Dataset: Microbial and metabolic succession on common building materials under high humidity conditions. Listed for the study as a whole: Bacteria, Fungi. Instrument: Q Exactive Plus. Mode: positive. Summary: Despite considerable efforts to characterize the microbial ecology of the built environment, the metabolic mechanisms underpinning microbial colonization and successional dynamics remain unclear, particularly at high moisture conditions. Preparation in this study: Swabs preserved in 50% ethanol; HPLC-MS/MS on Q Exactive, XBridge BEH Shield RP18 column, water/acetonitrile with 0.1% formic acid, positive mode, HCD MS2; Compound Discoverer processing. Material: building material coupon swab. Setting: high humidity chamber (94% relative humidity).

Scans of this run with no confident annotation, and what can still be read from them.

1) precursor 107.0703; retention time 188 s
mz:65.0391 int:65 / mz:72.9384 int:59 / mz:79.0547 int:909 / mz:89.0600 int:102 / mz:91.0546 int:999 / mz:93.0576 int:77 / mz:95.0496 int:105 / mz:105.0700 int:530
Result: The ion is C4H11O3+. This scan alone may not settle the call. Some main peaks are unassigned, so the spectrum may be mixed.

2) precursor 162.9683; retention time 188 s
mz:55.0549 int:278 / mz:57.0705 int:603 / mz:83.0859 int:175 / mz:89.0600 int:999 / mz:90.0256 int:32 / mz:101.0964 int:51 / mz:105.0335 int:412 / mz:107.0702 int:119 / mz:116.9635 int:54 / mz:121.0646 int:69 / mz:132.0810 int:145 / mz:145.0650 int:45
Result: No confident formula. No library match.

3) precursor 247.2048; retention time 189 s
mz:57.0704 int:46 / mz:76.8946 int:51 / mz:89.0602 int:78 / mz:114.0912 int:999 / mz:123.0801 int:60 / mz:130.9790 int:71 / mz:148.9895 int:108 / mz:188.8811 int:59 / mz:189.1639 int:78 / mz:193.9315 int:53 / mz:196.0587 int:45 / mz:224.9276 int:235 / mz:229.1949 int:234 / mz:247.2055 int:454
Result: Losses from the precursor: H2O to 229.1949. No confident formula. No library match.

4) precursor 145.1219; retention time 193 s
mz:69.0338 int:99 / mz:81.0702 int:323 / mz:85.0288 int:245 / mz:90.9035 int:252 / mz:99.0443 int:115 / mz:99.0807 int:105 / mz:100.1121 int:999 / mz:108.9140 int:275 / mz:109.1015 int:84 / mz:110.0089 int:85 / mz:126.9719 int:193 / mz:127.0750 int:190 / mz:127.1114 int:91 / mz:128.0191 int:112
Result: Ion C8H17O2+, likely [M+H]+ of C8H16O2; structure open. Some main peaks are unassigned, so the spectrum may be mixed.

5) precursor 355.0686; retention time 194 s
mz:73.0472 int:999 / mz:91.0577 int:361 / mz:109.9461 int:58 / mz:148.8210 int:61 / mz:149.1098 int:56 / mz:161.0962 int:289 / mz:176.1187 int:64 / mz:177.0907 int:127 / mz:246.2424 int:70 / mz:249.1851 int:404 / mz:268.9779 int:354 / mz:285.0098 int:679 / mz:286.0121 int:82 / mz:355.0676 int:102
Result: Likely siloxane background ion. Confidence 0.95.

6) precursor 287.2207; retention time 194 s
mz:63.0002 int:36 / mz:69.0704 int:916 <C5H9+> / mz:90.0241 int:42 / mz:91.0544 int:77 <C7H7+> / mz:95.0494 int:79 <C6H7O+> / mz:98.9841 int:36 / mz:107.0494 int:233 <C7H7O+> / mz:111.1168 int:999 <C8H15+> / mz:119.0853 int:879 <C9H11+> / mz:124.9993 int:45 / mz:135.0804 int:241 <C9H11O+> / mz:160.9760 int:44 / mz:162.9733 int:36 / mz:242.1711 int:41
Result: Likely 2,2,4-Trimethyl-1,3-pentadienol diisobutyrate, CC(C)C(=O)OCC(C)(C)C(OC(=O)C(C)C)C(C)C (C16H30O4, [M+H]+). Confidence 0.80.
Candidates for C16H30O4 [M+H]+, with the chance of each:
- 2,2,4-Trimethyl-1,3-pentadienol diisobutyrate, CC(C)C(=O)OCC(C)(C)C(OC(=O)C(C)C)C(C)C (80%)
- other (20%)

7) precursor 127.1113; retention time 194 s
mz:67.0547 int:259 <C5H7+ (loss of C3H8O)> / mz:69.0340 int:99 <C4H5O+ (loss of C4H10)> / mz:69.0704 int:172 <C5H9+ (loss of C3H6O)> / mz:79.0546 int:136 <C6H7+ (loss of C2H8O)> / mz:81.0339 int:112 / mz:81.0702 int:593 <C6H9+ (loss of C2H6O)> / mz:83.0858 int:116 <C6H11+ (loss of C2H4O)> / mz:85.0651 int:140 <C5H9O+ (loss of C3H6)> / mz:90.9034 int:321 / mz:99.0035 int:95 / mz:108.9138 int:141 / mz:109.0285 int:203 / mz:109.0649 int:200 / mz:109.1012 int:999 <C8H13+ (loss of H2O)>
Result: Ion C8H15O+, likely [M+H]+ of C8H14O; structure open. Confidence 0.86.

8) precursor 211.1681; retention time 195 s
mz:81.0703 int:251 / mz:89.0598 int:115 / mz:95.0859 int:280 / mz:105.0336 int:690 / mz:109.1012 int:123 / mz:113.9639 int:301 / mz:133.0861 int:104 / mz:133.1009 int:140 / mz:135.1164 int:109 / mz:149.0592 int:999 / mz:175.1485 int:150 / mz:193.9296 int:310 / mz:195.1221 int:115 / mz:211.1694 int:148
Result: Ion C13H23O2+, likely [M+H]+ of C13H22O2; structure open.

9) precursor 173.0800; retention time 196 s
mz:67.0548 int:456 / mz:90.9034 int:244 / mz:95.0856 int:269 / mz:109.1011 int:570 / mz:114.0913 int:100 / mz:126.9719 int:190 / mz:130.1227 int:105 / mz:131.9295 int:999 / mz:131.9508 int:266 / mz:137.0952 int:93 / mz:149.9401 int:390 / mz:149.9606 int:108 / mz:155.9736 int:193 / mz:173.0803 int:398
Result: Best ion formula, uncertain: C8H13O4+.

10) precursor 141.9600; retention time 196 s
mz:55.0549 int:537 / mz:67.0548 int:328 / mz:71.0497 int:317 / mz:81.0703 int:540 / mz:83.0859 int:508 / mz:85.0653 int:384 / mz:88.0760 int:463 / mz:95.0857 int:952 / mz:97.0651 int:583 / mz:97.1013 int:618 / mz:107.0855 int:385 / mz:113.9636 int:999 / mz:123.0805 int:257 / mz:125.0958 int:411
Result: No confident formula. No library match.

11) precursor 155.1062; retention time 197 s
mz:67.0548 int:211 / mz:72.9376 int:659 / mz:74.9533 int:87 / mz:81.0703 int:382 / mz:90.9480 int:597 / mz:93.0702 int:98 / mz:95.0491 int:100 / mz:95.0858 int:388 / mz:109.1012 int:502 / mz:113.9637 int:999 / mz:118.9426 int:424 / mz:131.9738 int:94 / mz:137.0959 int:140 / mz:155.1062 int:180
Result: Ion C9H15O2+, likely [M+H]+ of C9H14O2; structure open. Some main peaks are unassigned, so the spectrum may be mixed.

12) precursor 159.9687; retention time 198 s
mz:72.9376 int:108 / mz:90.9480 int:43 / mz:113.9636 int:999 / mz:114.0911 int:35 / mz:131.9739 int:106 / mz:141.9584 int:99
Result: Likely inorganic or metal-containing ion. Confidence 0.80.

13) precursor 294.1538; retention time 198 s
mz:115.0388 int:148 <C5H7O3+> / mz:129.0176 int:124 <C5H5O4+> / mz:133.0494 int:54 <C5H9O4+> / mz:157.0492 int:999 <C7H9O4+> / mz:158.0525 int:54
Result: Likely Triethyl citrate, CCOC(=O)CC(O)(CC(=O)OCC)C(=O)OCC (C12H20O7, [M+NH4]+). Likely class: Carboxylic acids and derivatives. Confidence 0.88.
Candidates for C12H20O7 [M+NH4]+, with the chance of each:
- Triethyl citrate, CCOC(=O)CC(O)(CC(=O)OCC)C(=O)OCC (88%)
- other (12%)

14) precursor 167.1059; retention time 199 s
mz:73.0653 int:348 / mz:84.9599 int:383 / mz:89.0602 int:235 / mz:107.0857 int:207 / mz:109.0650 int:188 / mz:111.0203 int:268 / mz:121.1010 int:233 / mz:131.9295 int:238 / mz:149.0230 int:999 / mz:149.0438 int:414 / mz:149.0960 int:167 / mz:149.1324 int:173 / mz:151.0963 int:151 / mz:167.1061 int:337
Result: Ion C10H15O2+, likely [M+H]+ of C10H14O2; structure open. Some main peaks are unassigned, so the spectrum may be mixed.

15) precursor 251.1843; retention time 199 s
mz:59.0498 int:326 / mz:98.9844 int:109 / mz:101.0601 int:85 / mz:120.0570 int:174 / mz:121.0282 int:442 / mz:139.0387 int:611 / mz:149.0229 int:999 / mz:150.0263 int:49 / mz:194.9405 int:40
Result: Best ion formula, uncertain: C12H27O5+. This spectrum alone may not be enough to confirm it. Some main peaks are unassigned, so the spectrum may be mixed.

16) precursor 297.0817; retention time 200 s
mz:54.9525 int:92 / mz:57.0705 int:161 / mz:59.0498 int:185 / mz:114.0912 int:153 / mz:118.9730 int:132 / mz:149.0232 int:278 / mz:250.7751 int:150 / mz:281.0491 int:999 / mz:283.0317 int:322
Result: Likely siloxane background ion. Confidence 0.95.

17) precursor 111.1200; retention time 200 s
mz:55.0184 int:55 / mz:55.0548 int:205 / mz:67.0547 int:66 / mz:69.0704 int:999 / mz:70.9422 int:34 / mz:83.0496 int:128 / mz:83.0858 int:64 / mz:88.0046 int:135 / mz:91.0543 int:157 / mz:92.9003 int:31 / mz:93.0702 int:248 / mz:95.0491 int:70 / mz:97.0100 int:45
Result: No confident formula. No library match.

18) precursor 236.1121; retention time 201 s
mz:59.0497 int:89 <C3H7O+> / mz:81.0703 int:87 <C6H9+> / mz:89.0601 int:224 <C4H9O2+> / mz:95.0861 int:205 <C7H11+> / mz:101.0602 int:339 <C5H9O2+> / mz:109.1014 int:233 <C8H13+> / mz:113.9639 int:219 / mz:119.0857 int:103 / mz:147.1172 int:108 / mz:159.0645 int:999 <C7H11O4+ (loss of C2H7NO2)> / mz:175.1488 int:125 / mz:177.1635 int:96 / mz:191.1801 int:120 / mz:217.1947 int:626
Result: Tentatively triacetin, CC(=O)OCC(COC(C)=O)OC(C)=O (C9H14O6, [M+NH4]+). Confidence 0.52.
Candidates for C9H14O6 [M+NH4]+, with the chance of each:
- triacetin, CC(=O)OCC(COC(C)=O)OC(C)=O (52%)
- 1,1-diacetyloxypropan-2-yl acetate, CC(=O)OC(C)C(OC(C)=O)OC(C)=O (15%)
- other (33%)

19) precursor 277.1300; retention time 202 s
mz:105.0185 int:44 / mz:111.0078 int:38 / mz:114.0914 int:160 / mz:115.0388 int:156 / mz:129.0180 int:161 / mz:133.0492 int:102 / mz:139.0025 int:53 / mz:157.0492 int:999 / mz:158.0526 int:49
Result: Low-mass fragments fit 115.0388 C5H7O3+, 114.0914 C6H12NO+. No confident formula. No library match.

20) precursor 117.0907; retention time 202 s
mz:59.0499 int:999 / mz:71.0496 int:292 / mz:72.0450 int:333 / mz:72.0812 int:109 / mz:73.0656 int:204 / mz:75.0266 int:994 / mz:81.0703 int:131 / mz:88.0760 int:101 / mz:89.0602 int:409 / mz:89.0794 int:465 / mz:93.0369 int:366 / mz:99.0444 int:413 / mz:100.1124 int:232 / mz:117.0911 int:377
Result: The ion is C6H13O2+. Some main peaks are unassigned, so the spectrum may be mixed.

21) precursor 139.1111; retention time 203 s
mz:55.0548 int:72 <C4H7+ (loss of C5H8O)> / mz:67.0547 int:65 <C5H7+ (loss of C4H8O)> / mz:69.0704 int:370 <C5H9+ (loss of C4H6O)> / mz:79.0547 int:190 <C6H7+ (loss of C3H8O)> / mz:81.0703 int:224 <C6H9+ (loss of C3H6O)> / mz:83.0495 int:828 <C5H7O+ (loss of C4H8)> / mz:83.0859 int:103 <C6H11+ (loss of C3H4O)> / mz:84.9602 int:105 / mz:93.0702 int:480 <C7H9+ (loss of C2H6O)> / mz:95.0858 int:167 <C7H11+ (loss of C2H4O)> / mz:97.0650 int:154 <C6H9O+ (loss of C3H6)> / mz:121.0283 int:999 / mz:121.1011 int:394 <C9H13+ (loss of H2O)> / mz:139.1113 int:460 <C9H15O+ precursor>
Result: The ion is C9H15O+. Confidence 1.00.
Candidates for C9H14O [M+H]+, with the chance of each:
- Trans,cis-2,6-Nonadienal, CCC=CCCC=CC=O (13%)
- 7-methyloct-6-en-1-yn-3-ol, C#CC(O)CCC=C(C)C (5%)
- CC(C)C1C=CC(=O)CC1 (5%)
- other (77%)

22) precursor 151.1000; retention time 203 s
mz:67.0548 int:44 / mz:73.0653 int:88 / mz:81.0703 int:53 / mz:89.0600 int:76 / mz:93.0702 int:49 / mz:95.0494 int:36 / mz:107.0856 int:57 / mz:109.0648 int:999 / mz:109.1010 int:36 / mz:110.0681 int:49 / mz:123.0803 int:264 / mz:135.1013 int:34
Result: Low-mass fragments fit 123.0803 C8H11O+, 109.0648 C7H9O+, 107.0856 C8H11+, 81.0703 C6H9+. No confident formula. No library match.

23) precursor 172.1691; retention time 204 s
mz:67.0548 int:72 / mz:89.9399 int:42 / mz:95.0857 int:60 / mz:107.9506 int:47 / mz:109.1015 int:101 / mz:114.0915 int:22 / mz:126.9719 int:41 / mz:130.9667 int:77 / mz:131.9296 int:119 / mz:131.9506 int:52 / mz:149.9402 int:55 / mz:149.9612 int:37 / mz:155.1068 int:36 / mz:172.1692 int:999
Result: Ion C10H22NO+, likely [M+H]+ of C10H21NO; structure open.

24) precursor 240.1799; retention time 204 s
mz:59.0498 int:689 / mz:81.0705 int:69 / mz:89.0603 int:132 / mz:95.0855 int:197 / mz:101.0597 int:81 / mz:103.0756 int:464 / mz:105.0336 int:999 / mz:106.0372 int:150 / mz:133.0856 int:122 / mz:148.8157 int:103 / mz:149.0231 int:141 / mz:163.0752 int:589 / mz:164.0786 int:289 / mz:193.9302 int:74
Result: The ion is C10H26NO5+.

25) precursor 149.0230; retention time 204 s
mz:59.0498 int:49 / mz:65.0390 int:18 <C5H5+ (loss of C3O3)> / mz:73.0653 int:126 / mz:87.0442 int:10 / mz:89.9401 int:8 / mz:93.0335 int:22 <C6H5O+ (loss of C2O2)> / mz:93.0698 int:7 / mz:105.0332 int:8 <C7H5O+ (loss of CO2)> / mz:113.9396 int:6 / mz:121.0283 int:158 <C7H5O2+ (loss of CO)> / mz:122.0311 int:6 / mz:130.9660 int:7 / mz:131.9294 int:8 / mz:149.0229 int:999 <C8H5O3+ precursor>
Result: The ion is C8H5O3+. This scan alone may not settle the call. Confidence 0.98.

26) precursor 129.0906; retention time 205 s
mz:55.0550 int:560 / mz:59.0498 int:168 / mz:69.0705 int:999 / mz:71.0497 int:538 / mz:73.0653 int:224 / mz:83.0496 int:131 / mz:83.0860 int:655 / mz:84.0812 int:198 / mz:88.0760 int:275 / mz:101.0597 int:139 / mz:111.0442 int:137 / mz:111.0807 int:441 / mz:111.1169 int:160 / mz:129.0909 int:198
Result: Losses from the precursor: H2O to 111.0807, C2H4 to 101.0597, CH2O2 to 83.0860, C2H4O2 to 69.0705. Low-mass fragments fit 111.0807 C7H11O+, 101.0597 C5H9O2+, 88.0760 C4H10NO+, 84.0812 C5H10N+, 83.0860 C6H11+, 83.0496 C5H7O+, 73.0653 C4H9O+, 71.0497 C4H7O+, 69.0705 C5H9+, 59.0498 C3H7O+. Possible markers: 84.0812 (lysine or pipecolate immonium). No confident formula. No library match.

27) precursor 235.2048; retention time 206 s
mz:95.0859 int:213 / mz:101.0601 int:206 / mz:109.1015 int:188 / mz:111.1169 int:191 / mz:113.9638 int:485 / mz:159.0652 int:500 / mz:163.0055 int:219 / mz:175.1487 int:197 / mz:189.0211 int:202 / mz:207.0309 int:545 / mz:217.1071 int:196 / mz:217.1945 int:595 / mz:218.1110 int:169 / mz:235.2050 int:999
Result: Best ion formula, uncertain: C16H27O+.

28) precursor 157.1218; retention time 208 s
mz:69.0704 int:739 <C5H9+ (loss of C4H8O2)> / mz:81.0702 int:255 <C6H9+ (loss of C3H8O2)> / mz:93.0701 int:409 <C7H9+ (loss of C2H8O2)> / mz:95.0856 int:320 <C7H11+ (loss of C2H6O2)> / mz:97.0648 int:420 <C6H9O+ (loss of C3H8O)> / mz:97.1010 int:231 <C7H13+ (loss of C2H4O2)> / mz:102.0914 int:196 / mz:106.9920 int:248 / mz:111.0804 int:327 <C7H11O+ (loss of C2H6O)> / mz:111.9683 int:999 / mz:115.9640 int:178 / mz:121.1009 int:286 <C9H13+ (loss of 2 H2O)> / mz:139.0749 int:233 / mz:139.1113 int:426 <C9H15O+ (loss of H2O)>
Result: Ion C9H17O2+, likely [M+H]+ of C9H16O2; structure open. Confidence 0.98.
Candidates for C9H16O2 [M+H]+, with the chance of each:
- Delta-nonalactone, CCCCC1CCCC(=O)O1 (11%)
- Hept-trans-2-en-1-yl acetate, CCCCC=CCOC(C)=O (7%)
- Allyl hexanoate, C=CCOC(=O)CCCCC (7%)
- hex-2-en-1-yl propanoate, CCCC=CCOC(=O)CC (4%)
- other (71%)

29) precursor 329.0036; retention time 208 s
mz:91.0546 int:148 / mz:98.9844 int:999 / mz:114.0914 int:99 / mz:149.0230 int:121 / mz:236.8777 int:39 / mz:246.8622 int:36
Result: Low-mass fragments fit 114.0914 C6H12NO+, 91.0546 C7H7+. Formula candidates: C12H10O9P+ (score 0.25, explains 52%). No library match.
